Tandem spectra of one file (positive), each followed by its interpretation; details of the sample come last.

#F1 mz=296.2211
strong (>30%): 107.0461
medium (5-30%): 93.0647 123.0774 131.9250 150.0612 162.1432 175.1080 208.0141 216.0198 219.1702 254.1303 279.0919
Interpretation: Ion formula probably C17H30NO3+. Much of the strong signal is not assigned to this ion. tR 6.5 min.

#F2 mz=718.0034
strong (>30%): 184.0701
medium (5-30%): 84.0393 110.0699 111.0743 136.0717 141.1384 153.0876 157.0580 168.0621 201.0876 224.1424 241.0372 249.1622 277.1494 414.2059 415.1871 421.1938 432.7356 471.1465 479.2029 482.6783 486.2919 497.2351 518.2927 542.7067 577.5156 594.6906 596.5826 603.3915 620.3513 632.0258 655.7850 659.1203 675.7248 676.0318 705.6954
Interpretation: Fragments with one fitting formula: 141.1384 C8H17N2+, 110.0699 C5H8N3+. tR 13.5 min.

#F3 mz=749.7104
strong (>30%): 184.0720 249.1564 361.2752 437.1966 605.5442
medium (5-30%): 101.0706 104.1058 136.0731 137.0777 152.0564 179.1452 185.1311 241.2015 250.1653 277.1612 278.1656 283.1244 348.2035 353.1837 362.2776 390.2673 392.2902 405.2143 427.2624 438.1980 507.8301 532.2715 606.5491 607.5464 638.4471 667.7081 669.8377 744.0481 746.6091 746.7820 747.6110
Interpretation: Fragments with one fitting formula: 104.1058 C5H14NO+, 101.0706 C4H9N2O+. tR 6.2 min.

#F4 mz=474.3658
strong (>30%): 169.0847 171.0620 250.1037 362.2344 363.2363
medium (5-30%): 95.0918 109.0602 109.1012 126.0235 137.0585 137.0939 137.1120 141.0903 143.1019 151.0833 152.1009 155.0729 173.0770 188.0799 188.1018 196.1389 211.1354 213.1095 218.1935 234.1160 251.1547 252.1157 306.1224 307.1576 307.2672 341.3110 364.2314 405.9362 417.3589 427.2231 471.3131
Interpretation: Fragments with one fitting formula: 141.0903 C8H13O2+, 109.1012 C8H13+. tR 9.7 min.

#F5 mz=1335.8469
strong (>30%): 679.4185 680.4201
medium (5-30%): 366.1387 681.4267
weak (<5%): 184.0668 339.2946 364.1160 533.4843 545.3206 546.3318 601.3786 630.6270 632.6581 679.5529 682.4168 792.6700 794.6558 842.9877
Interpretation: Composition C78H120NaO16+; not identified further. This ion alone may not settle the call. Much of the strong signal is not assigned to this ion. tR 8.5 min.

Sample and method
Sample origin: Homo sapiens
Acquired on: maXis
Preparation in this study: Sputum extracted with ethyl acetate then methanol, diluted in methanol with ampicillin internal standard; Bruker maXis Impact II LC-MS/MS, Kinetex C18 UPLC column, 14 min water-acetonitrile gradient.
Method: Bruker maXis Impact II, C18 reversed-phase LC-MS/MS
Extract: ethyl acetate and methanol
Clinical group: cystic fibrosis
Material: sputum
Dataset: Longitudinal CF Sputum Samples
Tags: Cystic Fibrosis
MassIVE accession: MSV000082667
